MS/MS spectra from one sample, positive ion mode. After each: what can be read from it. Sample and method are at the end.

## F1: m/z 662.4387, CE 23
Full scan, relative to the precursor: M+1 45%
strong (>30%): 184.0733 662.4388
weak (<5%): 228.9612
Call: Tentatively the lipid PS O-28:2 (C34H64NO9P, [M+H]+). Confidence 0.54. Retention 5.1 min.
Peak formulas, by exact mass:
  184.0733 C5H15NO4P+
  662.4388 precursor

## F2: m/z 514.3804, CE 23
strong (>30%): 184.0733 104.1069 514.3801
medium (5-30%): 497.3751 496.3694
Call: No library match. No formula scored well. Neutral losses: H2O to 496.3694. Retention 5.1 min.

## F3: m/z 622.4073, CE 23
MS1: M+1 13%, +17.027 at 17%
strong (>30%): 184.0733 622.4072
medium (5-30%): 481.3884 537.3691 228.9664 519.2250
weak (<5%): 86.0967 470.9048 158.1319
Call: Ion formula probably C31H61NO9P+. Class: Glycerophospholipids. Confidence 0.83. Retention 5.1 min.
Peak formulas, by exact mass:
  184.0733 C5H15NO4P+
  481.3884 C29H53O5+
  622.4072 precursor

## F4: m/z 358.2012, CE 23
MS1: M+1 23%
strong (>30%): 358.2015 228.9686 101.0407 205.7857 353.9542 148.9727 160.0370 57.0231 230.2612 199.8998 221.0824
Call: The ion is C21H28NO4+. This scan alone may not settle the call. Retention 5.1 min.

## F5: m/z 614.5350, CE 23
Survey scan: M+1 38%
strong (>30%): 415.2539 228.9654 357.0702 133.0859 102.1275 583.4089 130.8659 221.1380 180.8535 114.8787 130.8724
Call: The ion is C36H72NO6+. This scan alone may not settle the call. Much of the strong signal is not assigned to this ion. Retention 5.1 min.

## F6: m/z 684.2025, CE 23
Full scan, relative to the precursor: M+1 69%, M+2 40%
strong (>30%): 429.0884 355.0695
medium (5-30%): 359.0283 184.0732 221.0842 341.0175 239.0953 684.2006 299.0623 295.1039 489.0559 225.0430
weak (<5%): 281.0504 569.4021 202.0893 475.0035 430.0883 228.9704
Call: Reads as siloxane background ion. Confidence 0.95. Retention 5.1 min.

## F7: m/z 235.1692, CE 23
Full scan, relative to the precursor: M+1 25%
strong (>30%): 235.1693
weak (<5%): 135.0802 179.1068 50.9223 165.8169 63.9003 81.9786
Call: Ion formula probably C15H23O2+. Retention 5.2 min.

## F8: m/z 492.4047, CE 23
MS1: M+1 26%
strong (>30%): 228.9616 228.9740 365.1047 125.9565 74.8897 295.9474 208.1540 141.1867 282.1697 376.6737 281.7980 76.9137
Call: Ion formula probably C30H54NO4+. This scan alone may not settle the call. Much of the strong signal is not assigned to this ion. Retention 5.2 min.

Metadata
Source: Homo sapiens
MS platform: Thermo Orbitrap Exploris 240
Run details: treatment: mock infection; material: cultured fibroblast cells; time: 72 hours post infection; strain: HFF-hTERT fibroblasts; infection status: Uninfected; sample source: Primary human fibroblast cells (HFF)
Project: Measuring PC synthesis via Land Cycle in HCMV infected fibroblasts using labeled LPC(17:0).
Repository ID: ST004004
